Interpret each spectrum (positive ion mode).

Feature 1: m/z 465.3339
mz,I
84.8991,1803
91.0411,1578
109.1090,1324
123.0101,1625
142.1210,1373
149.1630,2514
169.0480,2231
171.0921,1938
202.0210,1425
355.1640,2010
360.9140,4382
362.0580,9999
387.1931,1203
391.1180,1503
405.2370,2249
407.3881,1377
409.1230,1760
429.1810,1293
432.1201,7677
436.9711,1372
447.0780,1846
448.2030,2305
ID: Ion formula probably C26H50KO4+. This ion alone may not settle the call. It comes off at 12.8 min.

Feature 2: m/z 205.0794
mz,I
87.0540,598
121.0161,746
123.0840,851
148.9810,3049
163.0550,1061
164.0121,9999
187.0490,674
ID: Ion formula probably C11H13N2S+. This scan alone may not settle the call. Some main peaks are unassigned, so the spectrum may be mixed. It comes off at 12.8 min.

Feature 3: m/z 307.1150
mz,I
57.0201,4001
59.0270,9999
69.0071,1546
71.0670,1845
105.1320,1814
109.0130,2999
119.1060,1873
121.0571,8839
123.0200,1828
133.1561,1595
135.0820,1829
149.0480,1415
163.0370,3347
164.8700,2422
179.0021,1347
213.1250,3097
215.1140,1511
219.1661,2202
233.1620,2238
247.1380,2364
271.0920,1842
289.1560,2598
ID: Ion formula probably C14H20NaO6+. This ion alone may not settle the call. It comes off at 12.8 min.

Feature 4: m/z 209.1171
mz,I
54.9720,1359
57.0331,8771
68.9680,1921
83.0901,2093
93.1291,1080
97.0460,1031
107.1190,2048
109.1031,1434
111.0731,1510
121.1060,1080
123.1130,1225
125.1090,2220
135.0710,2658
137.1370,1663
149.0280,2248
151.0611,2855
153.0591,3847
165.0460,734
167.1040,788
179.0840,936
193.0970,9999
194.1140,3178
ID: Ion formula probably C12H17O3+. It comes off at 12.8 min.

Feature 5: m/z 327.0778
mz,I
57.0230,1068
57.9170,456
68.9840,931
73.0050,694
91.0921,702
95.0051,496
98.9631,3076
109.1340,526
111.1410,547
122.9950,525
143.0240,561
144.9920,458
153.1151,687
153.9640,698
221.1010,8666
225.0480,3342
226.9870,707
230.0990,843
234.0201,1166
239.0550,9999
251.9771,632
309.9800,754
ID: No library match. Ranked ion formulas (unconfirmed): C15H14F3N2OS+, score 0.21. It comes off at 12.8 min.

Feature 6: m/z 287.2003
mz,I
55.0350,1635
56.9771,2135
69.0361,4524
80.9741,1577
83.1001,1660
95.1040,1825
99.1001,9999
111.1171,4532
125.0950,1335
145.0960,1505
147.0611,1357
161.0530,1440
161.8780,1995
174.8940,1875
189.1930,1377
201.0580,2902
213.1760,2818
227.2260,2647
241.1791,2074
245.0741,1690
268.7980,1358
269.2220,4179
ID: Ion formula probably C19H27O2+. The call may need more than this one scan. Some main peaks are unassigned, so the spectrum may be mixed. It comes off at 12.8 min.

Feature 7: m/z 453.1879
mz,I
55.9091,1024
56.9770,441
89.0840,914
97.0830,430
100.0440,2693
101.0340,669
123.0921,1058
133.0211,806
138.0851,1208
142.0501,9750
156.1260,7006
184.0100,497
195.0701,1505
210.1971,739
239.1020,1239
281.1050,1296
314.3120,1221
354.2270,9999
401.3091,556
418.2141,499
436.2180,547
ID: Ion formula probably C24H30NaO7+. This ion alone may not settle the call. Some main peaks are unassigned, so the spectrum may be mixed. It comes off at 12.8 min.

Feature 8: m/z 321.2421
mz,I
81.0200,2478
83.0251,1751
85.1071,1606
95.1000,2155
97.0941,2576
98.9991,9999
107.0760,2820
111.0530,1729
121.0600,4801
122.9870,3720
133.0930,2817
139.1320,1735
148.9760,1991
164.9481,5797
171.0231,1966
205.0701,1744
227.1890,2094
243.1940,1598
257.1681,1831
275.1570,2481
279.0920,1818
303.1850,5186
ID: The ion is C20H33O3+. This scan alone may not settle the call. It comes off at 12.8 min.

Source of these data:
Organism: Homo sapiens
Instrument: Orbitrap Eclipse
Method: MS/MS in quadrupole linear ion trap
Material: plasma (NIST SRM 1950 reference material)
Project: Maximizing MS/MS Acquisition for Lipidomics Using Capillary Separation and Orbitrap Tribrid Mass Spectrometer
